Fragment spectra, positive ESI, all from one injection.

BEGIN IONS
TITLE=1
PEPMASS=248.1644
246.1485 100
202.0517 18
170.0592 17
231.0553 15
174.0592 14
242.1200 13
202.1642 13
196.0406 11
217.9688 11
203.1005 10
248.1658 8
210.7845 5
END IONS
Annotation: Ion formula probably C15H22NO2+. Some main peaks are unassigned, so the spectrum may be mixed. Retention 200 s.

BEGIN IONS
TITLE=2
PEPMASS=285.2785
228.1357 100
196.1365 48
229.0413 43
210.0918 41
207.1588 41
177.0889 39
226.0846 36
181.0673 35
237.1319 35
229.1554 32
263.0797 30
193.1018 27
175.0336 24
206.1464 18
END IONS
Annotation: Ion formula probably C18H37O2+. Retention 308 s.

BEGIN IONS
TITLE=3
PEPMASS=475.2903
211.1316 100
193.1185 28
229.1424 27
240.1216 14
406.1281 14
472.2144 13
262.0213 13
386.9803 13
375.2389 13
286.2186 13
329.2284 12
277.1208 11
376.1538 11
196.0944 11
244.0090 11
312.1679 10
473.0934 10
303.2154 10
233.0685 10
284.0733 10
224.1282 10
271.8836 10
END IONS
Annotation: Ion formula probably C24H43O9+. Retention 333 s.

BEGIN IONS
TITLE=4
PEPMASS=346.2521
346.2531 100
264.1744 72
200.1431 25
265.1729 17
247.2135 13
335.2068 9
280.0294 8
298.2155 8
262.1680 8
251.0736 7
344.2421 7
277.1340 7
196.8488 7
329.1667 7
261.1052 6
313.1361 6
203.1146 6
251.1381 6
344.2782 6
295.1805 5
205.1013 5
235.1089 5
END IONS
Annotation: Ion formula probably C25H32N+. Confidence 0.79. Retention 342 s.
Annotated peaks: 200.1431: C14H18N+ (loss of C11H14); 205.1013: C16H13+ (loss of C9H19N); 264.1744: C19H22N+ (loss of C6H10); 346.2531: C25H32N+ (precursor)

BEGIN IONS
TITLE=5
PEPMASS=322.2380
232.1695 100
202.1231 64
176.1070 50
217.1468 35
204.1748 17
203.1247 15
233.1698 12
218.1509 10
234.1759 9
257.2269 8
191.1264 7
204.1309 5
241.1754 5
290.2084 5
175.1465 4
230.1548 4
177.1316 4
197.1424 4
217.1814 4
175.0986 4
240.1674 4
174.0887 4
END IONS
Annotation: Ion C19H32NO3+, likely [M+H]+ of C19H31NO3; structure open. Confidence 0.77. Retention 344 s.
Annotated peaks: 176.1070: C11H14NO+ (loss of C8H18O2); 204.1748: C14H22N+ (loss of C5H10O3); 217.1468: C14H19NO+•; 232.1695: C15H22NO+ (loss of C4H10O2)

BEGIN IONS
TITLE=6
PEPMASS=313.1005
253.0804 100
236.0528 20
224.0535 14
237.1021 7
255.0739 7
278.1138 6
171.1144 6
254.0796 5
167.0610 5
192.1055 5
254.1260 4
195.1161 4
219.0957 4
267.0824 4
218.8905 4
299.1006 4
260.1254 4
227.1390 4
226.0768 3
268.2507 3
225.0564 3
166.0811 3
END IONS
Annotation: Ion C17H17N2O2S+, likely [M+H]+ of C17H16N2O2S; structure open. Confidence 0.80. Retention 348 s.
Annotated peaks: 167.0610: C11H7N2+ (loss of C6H10O2S); 195.1161: C15H15+ (loss of C2H2N2O2S); 224.0535: C14H10NS+ (loss of C3H7NO2); 236.0528: C15H10NS+ (loss of C2H7NO2); 237.1021: C15H13N2O+ (loss of C2H4OS); 253.0804: C15H13N2S+ (loss of C2H4O2)

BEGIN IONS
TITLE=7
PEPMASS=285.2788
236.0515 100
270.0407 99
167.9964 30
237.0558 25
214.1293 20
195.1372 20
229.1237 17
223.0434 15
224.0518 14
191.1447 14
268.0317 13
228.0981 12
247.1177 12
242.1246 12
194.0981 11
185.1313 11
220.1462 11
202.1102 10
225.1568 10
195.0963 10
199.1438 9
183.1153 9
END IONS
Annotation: Ion formula probably C18H37O2+. Some main peaks are unassigned, so the spectrum may be mixed. Retention 356 s.

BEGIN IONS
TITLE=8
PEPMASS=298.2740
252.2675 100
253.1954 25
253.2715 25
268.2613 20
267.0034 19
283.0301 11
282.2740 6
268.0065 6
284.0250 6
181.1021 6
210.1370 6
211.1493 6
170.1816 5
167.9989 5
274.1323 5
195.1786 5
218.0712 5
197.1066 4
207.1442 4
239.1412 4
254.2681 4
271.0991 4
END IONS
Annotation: Composition C18H36NO2+; not identified further. Retention 369 s.

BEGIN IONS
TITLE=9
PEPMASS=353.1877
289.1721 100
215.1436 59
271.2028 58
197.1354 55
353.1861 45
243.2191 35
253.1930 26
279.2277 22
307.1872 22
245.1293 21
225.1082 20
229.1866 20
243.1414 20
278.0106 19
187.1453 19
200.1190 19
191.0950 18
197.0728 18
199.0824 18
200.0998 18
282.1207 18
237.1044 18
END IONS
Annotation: Ion formula probably C20H30ClO3+. Some main peaks are unassigned, so the spectrum may be mixed. Retention 383 s.

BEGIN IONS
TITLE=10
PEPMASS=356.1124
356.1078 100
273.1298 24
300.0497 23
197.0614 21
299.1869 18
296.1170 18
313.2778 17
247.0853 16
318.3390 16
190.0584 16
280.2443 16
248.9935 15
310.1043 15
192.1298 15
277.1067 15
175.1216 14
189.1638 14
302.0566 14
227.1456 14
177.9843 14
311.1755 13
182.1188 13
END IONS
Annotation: Neutral losses: C4H8 to 300.0497. Retention 394 s.

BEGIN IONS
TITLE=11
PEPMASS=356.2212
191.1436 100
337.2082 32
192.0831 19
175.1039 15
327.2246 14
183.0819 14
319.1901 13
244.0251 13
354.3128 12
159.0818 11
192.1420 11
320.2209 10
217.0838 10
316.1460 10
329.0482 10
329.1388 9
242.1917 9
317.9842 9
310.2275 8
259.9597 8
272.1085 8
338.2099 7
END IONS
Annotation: Ion formula probably C22H30NO3+. Retention 418 s.

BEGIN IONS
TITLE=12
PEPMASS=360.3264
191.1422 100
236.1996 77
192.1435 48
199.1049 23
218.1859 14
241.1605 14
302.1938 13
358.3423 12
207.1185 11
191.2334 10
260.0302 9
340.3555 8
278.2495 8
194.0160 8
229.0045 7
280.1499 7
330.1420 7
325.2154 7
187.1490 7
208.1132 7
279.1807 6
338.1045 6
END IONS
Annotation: Ion formula probably C24H42NO+. Confidence 0.82. Retention 446 s.
Annotated peaks: 191.1422: C13H19O+ (loss of C11H23N); 236.1996: C15H26NO+ (loss of C9H16)

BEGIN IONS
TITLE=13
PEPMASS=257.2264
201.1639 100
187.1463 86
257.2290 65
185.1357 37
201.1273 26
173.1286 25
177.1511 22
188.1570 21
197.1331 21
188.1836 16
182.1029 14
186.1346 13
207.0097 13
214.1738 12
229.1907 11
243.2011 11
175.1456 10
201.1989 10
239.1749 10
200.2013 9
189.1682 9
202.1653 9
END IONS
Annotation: Neutral losses: C4H8 to 201.1639. Retention 465 s.

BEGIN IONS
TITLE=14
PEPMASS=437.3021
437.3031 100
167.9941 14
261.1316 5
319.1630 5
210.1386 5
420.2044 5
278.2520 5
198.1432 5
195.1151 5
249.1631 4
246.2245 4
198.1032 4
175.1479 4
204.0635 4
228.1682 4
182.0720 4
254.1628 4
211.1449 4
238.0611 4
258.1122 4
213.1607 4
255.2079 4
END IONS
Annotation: Composition C27H42NaO3+; not identified further. This ion alone may not settle the call. Retention 535 s.

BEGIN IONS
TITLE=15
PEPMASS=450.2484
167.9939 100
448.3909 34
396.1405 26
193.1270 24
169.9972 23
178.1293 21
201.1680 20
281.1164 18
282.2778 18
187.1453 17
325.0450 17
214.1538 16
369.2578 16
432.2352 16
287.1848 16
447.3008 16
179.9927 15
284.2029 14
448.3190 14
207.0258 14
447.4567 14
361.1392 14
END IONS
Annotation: Ion formula probably C25H40NO2S2+. Retention 563 s.

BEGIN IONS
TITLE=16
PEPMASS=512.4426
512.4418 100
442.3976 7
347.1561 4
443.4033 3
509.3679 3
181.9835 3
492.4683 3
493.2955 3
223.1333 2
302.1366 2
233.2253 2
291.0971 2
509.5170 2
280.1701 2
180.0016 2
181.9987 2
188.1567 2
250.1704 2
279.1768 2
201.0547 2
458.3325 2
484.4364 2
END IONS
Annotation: Ion formula probably C32H59NNaO2+. This ion alone may not settle the call. Retention 610 s.

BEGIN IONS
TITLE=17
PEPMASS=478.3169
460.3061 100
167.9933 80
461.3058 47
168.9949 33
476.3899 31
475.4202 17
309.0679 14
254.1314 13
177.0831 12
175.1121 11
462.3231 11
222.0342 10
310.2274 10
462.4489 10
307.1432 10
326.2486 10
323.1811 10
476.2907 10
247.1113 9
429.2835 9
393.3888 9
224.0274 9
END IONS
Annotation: Ion formula probably C27H44NO6+. Confidence 0.57. Retention 633 s.
Annotated peaks: 175.1121: C12H15O+; 247.1113: C18H15O+; 310.2274: C22H30O+•; 326.2486: C22H32NO+ (loss of C5H12O5); 460.3061: C27H42NO5+ (loss of H2O)
Candidates for C27H43NO6 [M+H]+, with the chance of each: 0.20 Pingbeimine C, CC1CCC2N(C1)CC1C(C(O)CC3(O)C1CC1C3C(O)C(=O)C3CC(O)CCC31C)C2(C)O; 0.80 none of these

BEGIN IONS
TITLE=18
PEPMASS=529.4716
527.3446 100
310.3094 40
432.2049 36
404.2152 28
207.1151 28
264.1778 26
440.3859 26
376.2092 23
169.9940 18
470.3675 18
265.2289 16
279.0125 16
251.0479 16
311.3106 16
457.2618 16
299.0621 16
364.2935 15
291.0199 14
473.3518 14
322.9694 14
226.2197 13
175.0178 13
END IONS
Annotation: Ion formula probably C34H61N2O2+. This ion alone may not settle the call. Some main peaks are unassigned, so the spectrum may be mixed. Retention 634 s.

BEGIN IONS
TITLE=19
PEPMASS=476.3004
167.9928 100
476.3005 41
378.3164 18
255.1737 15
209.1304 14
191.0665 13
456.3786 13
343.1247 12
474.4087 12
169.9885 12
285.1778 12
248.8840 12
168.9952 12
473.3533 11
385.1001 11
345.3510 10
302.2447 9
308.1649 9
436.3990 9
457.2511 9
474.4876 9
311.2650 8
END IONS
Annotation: Ion formula probably C27H42NO6+. Retention 649 s.

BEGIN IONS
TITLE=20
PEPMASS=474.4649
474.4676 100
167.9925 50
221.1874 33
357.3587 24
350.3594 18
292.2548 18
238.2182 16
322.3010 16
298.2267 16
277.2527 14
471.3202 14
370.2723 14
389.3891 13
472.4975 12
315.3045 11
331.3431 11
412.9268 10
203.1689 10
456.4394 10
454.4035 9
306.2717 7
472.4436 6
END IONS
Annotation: Ion formula probably C32H60NO+. This scan alone may not settle the call. Some main peaks are unassigned, so the spectrum may be mixed. Retention 660 s.

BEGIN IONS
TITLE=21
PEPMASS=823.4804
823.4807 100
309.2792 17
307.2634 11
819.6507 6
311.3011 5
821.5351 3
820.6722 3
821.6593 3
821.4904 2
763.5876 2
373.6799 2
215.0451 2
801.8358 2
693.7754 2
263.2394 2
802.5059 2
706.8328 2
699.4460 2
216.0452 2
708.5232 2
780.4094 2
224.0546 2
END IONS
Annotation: Ion formula probably C42H72NaO14+. Retention 720 s.

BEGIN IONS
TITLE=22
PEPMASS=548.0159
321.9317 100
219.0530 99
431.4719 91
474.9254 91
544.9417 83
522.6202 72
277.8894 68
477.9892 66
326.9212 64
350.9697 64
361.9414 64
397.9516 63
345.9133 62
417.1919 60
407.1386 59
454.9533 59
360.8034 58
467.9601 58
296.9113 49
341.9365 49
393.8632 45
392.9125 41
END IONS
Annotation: Likely inorganic or metal-containing ion. Confidence 0.65. Retention 766 s.

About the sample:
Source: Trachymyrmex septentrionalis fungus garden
Instrument: maXis
Sample metadata: extract: dichloromethane/methanol; material: fungus garden; method: C18 reversed phase, ESI, maXis Q-TOF
Dataset: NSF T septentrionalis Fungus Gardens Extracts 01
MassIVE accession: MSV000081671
